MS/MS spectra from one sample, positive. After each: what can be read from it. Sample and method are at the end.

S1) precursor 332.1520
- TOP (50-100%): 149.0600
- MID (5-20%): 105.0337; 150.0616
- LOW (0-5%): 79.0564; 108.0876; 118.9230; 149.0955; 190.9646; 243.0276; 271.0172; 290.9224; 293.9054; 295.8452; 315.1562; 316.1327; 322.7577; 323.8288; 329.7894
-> Formula candidates: C15H26NO5S+, score 0.14. Elutes at 732 s.

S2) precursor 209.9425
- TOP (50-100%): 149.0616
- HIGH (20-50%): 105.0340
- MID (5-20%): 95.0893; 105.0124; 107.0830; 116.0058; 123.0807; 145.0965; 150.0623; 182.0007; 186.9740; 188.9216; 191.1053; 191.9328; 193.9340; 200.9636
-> No confident match or formula. Elutes at 724 s.

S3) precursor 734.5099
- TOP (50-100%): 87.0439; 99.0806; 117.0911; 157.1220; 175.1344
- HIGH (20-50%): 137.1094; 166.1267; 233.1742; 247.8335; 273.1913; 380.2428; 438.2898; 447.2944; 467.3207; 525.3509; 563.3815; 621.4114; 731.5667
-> Low-mass fragments fit 117.0911 C6H13O2+, 99.0806 C6H11O+, 87.0439 C4H7O2+. Elutes at 525 s.

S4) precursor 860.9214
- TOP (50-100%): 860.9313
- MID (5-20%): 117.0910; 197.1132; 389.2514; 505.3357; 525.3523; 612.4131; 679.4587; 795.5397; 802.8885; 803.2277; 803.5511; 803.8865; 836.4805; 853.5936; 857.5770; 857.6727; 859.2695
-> Low-mass fragments fit 117.0910 C6H13O2+. Elutes at 632 s.

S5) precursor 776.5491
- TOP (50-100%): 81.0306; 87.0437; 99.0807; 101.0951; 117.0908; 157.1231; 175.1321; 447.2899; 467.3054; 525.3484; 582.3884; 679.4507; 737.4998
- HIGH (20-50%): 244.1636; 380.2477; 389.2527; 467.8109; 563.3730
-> Low-mass fragments fit 99.0807 C6H11O+, 87.0437 C4H7O2+. Elutes at 583 s.

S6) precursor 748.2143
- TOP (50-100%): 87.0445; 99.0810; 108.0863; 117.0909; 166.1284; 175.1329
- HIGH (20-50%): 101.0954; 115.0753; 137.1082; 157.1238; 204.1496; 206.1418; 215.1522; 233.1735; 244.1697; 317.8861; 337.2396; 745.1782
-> Low-mass fragments fit 115.0753 C6H11O2+, 99.0810 C6H11O+, 87.0445 C4H7O2+. Elutes at 553 s.

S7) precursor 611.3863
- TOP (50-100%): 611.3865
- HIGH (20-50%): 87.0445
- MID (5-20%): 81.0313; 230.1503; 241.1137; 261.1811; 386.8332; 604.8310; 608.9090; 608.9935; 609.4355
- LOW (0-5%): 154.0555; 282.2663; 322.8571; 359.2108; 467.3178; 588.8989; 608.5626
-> Low-mass fragments fit 87.0445 C4H7O2+. Elutes at 476 s.

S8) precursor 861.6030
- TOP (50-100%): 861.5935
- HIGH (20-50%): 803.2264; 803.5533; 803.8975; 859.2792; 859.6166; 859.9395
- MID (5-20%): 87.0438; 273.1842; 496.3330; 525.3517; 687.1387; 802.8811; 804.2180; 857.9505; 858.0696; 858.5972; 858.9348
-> Low-mass fragments fit 87.0438 C4H7O2+. Elutes at 618 s.

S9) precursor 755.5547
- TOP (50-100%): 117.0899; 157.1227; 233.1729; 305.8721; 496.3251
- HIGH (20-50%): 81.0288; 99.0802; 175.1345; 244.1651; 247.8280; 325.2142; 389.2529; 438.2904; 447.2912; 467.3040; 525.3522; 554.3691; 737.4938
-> Low-mass fragments fit 157.1227 C9H17O2+. Elutes at 554 s.

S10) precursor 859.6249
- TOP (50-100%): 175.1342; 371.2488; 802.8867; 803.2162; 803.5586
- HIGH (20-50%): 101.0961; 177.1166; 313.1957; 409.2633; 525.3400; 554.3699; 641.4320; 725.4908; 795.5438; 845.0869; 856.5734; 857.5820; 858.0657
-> Neutral losses: C4H8 to 803.5586. Low-mass fragments fit 101.0961 C6H13O+. Elutes at 646 s.

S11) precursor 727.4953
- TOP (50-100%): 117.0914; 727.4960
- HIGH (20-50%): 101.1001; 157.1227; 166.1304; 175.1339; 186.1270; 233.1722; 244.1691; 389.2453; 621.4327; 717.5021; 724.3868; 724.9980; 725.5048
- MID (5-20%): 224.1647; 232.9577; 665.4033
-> Low-mass fragments fit 157.1227 C9H17O2+, 117.0914 C6H13O2+. Elutes at 493 s.

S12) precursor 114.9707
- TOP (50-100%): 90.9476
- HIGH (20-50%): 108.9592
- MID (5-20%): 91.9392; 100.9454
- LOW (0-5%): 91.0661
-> Likely inorganic or metal-containing ion. Confidence 0.80. Elutes at 723 s.

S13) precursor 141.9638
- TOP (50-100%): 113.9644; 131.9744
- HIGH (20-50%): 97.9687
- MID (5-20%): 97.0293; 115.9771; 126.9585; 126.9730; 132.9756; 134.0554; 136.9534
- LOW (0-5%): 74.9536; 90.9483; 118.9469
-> Likely inorganic or metal-containing ion. Confidence 0.80. Elutes at 705 s.

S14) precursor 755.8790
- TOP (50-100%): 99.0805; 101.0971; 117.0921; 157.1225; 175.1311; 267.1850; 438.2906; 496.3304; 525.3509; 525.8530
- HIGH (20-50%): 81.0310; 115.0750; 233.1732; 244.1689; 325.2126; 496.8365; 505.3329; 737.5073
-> Low-mass fragments fit 157.1225 C9H17O2+, 99.0805 C6H11O+. Elutes at 552 s.

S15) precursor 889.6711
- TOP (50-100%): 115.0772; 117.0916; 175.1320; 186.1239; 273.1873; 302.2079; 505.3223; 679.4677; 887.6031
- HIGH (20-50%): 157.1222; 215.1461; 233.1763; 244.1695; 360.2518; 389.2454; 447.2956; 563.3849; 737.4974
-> Low-mass fragments fit 117.0916 C6H13O2+. Elutes at 562 s.

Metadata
Species: Homo sapiens
Acquired on: maXis
Preparation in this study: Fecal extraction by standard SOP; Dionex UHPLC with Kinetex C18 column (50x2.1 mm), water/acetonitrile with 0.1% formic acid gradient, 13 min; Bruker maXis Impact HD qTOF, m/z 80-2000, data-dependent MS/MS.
Sample metadata: material: feces
Study: Danone fermentation study
MassIVE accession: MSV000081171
